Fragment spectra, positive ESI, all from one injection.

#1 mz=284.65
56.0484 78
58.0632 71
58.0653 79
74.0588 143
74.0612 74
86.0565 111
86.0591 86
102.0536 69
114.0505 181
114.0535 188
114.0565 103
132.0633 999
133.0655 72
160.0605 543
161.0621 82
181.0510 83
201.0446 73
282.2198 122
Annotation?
Fragments with one fitting formula: 58.0653 C3H8N+. No formula scored well. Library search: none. Elutes at 641 s.

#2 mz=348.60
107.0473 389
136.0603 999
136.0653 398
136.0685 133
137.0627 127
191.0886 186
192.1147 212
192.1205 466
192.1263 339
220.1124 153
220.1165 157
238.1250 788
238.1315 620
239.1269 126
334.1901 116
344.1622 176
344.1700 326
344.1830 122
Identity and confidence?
No formula scored well. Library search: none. Elutes at 641 s.

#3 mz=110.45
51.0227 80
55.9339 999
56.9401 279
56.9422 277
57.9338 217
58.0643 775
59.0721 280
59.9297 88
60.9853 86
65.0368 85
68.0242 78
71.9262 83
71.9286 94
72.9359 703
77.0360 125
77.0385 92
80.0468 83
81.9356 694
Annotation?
No formula scored well. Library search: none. Elutes at 641 s.

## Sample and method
Organism listed for the study: Water
Method: in-house method, reversed-phase LC-HRMS
Material: river water passive sampler extract
